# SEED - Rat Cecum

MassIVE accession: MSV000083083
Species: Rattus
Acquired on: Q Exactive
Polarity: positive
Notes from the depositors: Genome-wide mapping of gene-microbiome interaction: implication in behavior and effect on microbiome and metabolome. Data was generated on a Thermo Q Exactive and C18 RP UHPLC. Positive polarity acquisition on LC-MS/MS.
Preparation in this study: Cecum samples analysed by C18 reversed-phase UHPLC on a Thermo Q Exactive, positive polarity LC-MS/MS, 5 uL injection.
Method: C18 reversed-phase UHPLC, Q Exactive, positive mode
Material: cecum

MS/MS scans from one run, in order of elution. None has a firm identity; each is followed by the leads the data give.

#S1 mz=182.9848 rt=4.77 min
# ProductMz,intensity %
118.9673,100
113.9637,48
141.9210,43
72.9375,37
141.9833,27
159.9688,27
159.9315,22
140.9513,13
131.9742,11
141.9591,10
Reads as inorganic or metal-containing ion. Confidence 0.80.

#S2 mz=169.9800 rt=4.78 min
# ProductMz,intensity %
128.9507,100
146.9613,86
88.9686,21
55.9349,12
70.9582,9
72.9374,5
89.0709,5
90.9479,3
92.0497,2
Reads as inorganic or metal-containing ion. Confidence 0.80.

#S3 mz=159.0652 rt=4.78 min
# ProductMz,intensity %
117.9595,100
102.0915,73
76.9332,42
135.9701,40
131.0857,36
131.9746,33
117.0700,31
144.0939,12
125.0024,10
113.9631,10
Reads as inorganic or metal-containing ion. A better scan would help confirm this. Confidence 0.78.

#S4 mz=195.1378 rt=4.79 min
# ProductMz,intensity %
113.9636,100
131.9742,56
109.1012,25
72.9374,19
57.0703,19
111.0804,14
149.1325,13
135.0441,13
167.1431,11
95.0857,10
Ion C12H19O2+, likely [M+H]+ of C12H18O2; structure open. Much of the strong signal is not assigned to this ion.

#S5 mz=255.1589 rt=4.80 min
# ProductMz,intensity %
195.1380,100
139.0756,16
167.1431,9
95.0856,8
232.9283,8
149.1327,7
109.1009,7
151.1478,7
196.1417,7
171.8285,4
Ion C14H23O4+, likely [M+H]+ of C14H22O4; structure open. Confidence 0.87.
Fragment ions: m/z 95.0856 C7H11+; m/z 109.1009 C8H13+; m/z 139.0756 C8H11O2+; m/z 149.1327 C11H17+; m/z 151.1478 C11H19+; m/z 167.1431 C11H19O+ (loss of C3H4O3); m/z 195.1380 C12H19O2+ (loss of C2H4O2)

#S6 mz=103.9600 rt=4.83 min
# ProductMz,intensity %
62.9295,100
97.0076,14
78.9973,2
Reads as inorganic or metal-containing ion. Confidence 0.80.

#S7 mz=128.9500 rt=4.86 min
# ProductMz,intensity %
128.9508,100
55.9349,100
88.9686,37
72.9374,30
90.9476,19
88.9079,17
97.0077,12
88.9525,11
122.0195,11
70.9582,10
Reads as inorganic or metal-containing ion. Confidence 0.80.

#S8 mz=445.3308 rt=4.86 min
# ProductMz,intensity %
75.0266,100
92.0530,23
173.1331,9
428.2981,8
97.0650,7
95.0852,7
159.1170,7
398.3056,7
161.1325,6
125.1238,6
Ion formula C28H45O4+; adduct and structure open. A better scan would help confirm this. Much of the strong signal is not assigned to this ion.

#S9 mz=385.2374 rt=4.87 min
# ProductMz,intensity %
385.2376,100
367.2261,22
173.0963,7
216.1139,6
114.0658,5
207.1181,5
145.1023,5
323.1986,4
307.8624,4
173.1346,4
Ion formula C24H33O4+; adduct and structure open. A better scan would help confirm this. Confidence 0.95.
Fragment ions: m/z 173.0963 C12H13O+; m/z 216.1139 C14H16O2+•; m/z 367.2261 C24H31O3+ (loss of H2O); m/z 385.2376 C24H33O4+ precursor
Structure candidates for C24H32O4 [M+H]+, most likely first: C=C1CC2(C)C(CCC2(O)C(=C)CCC(=O)O)C2CCC3=CC(=O)CCC3C12: 0.10; CC12CCC(=O)C=C1C1CC1C1C2CCC2(C)C1C1CC1C2(O)CCC(=O)O: 0.08; CC12CCC3C4CCC(=O)C=C4C4(CC4)CC3C1C1CC1C2(O)CCC(=O)O: 0.06; something else: 0.76

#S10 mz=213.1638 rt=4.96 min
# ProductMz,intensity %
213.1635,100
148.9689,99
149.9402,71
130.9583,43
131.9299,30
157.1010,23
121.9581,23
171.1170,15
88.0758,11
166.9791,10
Ion formula C16H21+; adduct and structure open. A better scan would help confirm this. Much of the strong signal is not assigned to this ion.

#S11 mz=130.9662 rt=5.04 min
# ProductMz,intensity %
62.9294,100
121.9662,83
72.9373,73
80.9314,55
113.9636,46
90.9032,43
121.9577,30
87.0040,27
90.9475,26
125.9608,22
Reads as inorganic or metal-containing ion. Confidence 0.80.

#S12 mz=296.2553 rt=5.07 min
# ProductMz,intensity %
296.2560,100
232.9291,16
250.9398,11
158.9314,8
Ion formula C16H35NNaO2+; adduct and structure open. This ion alone may not settle the call.

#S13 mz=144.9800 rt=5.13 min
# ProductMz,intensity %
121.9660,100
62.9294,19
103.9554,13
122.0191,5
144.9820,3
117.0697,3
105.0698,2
Reads as inorganic or metal-containing ion. Confidence 0.80.

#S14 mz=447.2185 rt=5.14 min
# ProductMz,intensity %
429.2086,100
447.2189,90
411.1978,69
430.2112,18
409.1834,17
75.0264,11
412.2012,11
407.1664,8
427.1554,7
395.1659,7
Tentative composition C28H31O5+. May be an in-source fragment.

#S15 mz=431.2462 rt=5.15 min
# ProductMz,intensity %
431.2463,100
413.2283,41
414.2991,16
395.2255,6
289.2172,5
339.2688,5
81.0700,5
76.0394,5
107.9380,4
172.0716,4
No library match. No confident formula. Neutral losses: 2 H2O to 395.2255. By mass alone: 172.0716 C6H10N3O3+, 81.0700 C6H9+, 76.0394 C2H6NO2+.

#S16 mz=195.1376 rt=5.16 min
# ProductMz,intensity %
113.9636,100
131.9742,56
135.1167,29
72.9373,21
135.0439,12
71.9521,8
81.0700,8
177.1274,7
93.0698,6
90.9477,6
Ion C12H19O2+, likely [M+H]+ of C12H18O2; structure open. Much of the strong signal is not assigned to this ion.

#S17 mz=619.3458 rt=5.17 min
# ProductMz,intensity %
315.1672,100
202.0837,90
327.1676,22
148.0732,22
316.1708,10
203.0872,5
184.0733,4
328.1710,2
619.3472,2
Likely Stercobilinogen, CCC1C(=O)NC(Cc2[nH]c(Cc3[nH]c(CC4NC(=O)C(C)C4CC)c(C)c3CCC(=O)O)c(CCC(=O)O)c2C)C1C (C33H48N4O6, [M+Na]+). Confidence 0.77.
Fragment ions: m/z 148.0732 C7H11NNaO+; m/z 202.0837 C10H13NNaO2+; m/z 619.3472 C33H48N4NaO6+ precursor
Structure candidates for C33H48N4O6 [M+Na]+, most likely first: Stercobilinogen, CCC1C(=O)NC(Cc2[nH]c(Cc3[nH]c(CC4NC(=O)C(C)C4CC)c(C)c3CCC(=O)O)c(CCC(=O)O)c2C)C1C: 0.77; something else: 0.23

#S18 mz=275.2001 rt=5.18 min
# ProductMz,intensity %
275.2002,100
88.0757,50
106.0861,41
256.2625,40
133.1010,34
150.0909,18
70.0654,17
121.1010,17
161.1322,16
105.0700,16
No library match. No confident formula. By mass alone: 161.1322 C12H17+, 133.1010 C10H13+, 121.1010 C9H13+, 105.0700 C8H9+, 70.0654 C4H8N+. Often a marker: 70.0654 (proline immonium); isomers are possible.

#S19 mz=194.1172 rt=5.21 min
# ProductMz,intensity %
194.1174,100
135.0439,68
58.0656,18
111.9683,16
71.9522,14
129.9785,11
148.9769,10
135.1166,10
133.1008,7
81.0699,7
Ion C11H16NO2+, likely [M]+ of C11H16NO2; structure open. Confidence 0.71.
Fragment ions: m/z 58.0656 C3H8N+; m/z 81.0699 C6H9+; m/z 133.1008 C10H13+ (loss of CH3NO2); m/z 135.0439 C8H7O2+ (loss of C3H9N); m/z 135.1166 C10H15+ (loss of CHNO2); m/z 194.1174 C11H16NO2+ precursor
Structure candidates for C11H16NO2 [M]+, most likely first: (4-carboxyphenyl)methyl-trimethylazanium, C[N+](C)(C)Cc1ccc(C(=O)O)cc1: 0.53; something else: 0.47

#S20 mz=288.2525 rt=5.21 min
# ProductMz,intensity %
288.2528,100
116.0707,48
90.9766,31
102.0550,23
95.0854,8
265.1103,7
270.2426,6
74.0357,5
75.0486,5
Likely 2-(dodecylamino)-3-hydroxybutanoic acid, CCCCCCCCCCCCNC(C(=O)O)C(C)O or a close isomer (C16H33NO3, [M+H]+). Confidence 0.78.
Fragment ions: m/z 95.0854 C7H11+; m/z 102.0550 C4H8NO2+; m/z 116.0707 C5H10NO2+; m/z 270.2426 C16H32NO2+ (loss of H2O); m/z 288.2528 C16H34NO3+ precursor
Structure candidates for C16H33NO3 [M+H]+, most likely first: 2-(dodecylamino)-3-hydroxybutanoic acid, CCCCCCCCCCCCNC(C(=O)O)C(C)O: 0.34; 3-[2-hydroxydodecyl(methyl)amino]propanoic acid, CCCCCCCCCCC(O)CN(C)CCC(=O)O: 0.06; something else: 0.60

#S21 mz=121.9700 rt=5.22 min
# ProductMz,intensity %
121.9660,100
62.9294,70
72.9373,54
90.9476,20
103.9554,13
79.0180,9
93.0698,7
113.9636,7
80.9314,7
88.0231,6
Reads as inorganic or metal-containing ion. Confidence 0.80.

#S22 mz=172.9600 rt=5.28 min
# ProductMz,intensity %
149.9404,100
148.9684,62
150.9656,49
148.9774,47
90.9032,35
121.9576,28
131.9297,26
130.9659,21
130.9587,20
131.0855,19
Reads as inorganic or metal-containing ion. Confidence 0.80.

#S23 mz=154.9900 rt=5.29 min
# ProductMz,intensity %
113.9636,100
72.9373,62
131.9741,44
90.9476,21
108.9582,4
Reads as inorganic or metal-containing ion. Confidence 0.80.

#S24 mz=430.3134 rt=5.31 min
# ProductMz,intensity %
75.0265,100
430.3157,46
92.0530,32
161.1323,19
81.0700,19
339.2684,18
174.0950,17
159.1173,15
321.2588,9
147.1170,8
Ion C27H44NOS+, likely [M+H-2H2O]+ of C27H47NO3S; structure open. Confidence 0.81.
Fragment ions: m/z 75.0265 C3H7S+; m/z 81.0700 C6H9+; m/z 92.0530 C3H10NS+; m/z 147.1170 C11H15+; m/z 159.1173 C12H15+; m/z 161.1323 C12H17+; m/z 174.0950 C8H16NOS+; m/z 321.2588 C24H33+; m/z 339.2684 C24H35O+ (loss of C3H9NS); m/z 430.3157 C27H44NOS+ precursor
Structure candidates for C27H47NO3S [M+H-2H2O]+, most likely first: CSCCNC(=O)CCC(C)C1CCC2C3C(O)CC4CC(O)CCC4(C)C3CCC12C: 0.24; CSCCNC(=O)CCC(C)C1CCC2C3CC(O)C4CC(O)CCC4(C)C3CCC12C (in silico): 0.11; CSCCNC(=O)CCC(C)C1CCC2C3CCC4CC(O)CCC4(C)C3CC(O)C12C: 0.04; something else: 0.61

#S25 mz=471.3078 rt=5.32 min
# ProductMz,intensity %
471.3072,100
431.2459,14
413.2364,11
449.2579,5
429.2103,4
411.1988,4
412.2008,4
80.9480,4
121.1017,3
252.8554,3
Tentative composition C27H44NaO5+. A better scan would help confirm this.

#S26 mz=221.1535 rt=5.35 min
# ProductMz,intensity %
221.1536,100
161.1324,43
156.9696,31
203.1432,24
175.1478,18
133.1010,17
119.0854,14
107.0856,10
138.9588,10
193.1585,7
Ion C14H21O2+, likely [M+H]+ of C14H20O2; structure open. Confidence 0.88.
Fragment ions: m/z 107.0856 C8H11+; m/z 119.0854 C9H11+; m/z 133.1010 C10H13+ (loss of C4H8O2); m/z 161.1324 C12H17+ (loss of C2H4O2); m/z 175.1478 C13H19+ (loss of CH2O2); m/z 193.1585 C13H21O+ (loss of CO); m/z 203.1432 C14H19O+ (loss of H2O); m/z 221.1536 C14H21O2+ precursor
Structure candidates for C14H20O2 [M+H]+, most likely first: C=C1CCCC2(C)CC3OC(=O)CC3CC12: 0.10; something else: 0.90

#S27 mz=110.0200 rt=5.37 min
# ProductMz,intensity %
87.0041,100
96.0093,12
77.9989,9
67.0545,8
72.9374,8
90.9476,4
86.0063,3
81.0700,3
Likely magnesium adduct ion: MgC2H4N3O+. A better scan would help confirm this. Confidence 0.90.

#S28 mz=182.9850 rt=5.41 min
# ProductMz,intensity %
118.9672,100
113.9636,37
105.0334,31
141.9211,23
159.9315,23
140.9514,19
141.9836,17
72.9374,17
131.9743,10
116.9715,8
Reads as inorganic or metal-containing ion. Confidence 0.80.

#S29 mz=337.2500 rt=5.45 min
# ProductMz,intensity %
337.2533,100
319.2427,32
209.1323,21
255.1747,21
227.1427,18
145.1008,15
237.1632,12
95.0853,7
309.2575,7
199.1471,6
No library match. No confident formula. By mass alone: 145.1008 C11H13+, 95.0853 C7H11+.

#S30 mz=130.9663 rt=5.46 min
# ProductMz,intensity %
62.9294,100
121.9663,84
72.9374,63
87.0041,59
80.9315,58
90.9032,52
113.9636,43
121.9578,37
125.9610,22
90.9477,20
Reads as inorganic or metal-containing ion. Confidence 0.80.

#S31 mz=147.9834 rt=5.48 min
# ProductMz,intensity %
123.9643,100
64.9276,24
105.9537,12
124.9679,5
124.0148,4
Reads as inorganic or metal-containing ion. Confidence 0.80.

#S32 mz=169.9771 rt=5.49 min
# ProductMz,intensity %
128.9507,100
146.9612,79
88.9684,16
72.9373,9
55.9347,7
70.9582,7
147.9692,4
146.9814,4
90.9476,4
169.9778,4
Reads as inorganic or metal-containing ion. Confidence 0.80.

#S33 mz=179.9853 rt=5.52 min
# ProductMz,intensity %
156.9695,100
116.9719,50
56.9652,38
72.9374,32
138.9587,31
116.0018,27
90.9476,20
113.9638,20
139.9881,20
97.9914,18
Likely iron adduct ion: FeC5H6N3O+. Confidence 0.94.

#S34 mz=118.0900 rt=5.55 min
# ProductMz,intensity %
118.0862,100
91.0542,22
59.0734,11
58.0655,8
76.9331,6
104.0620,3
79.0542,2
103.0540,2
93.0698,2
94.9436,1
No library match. No confident formula.
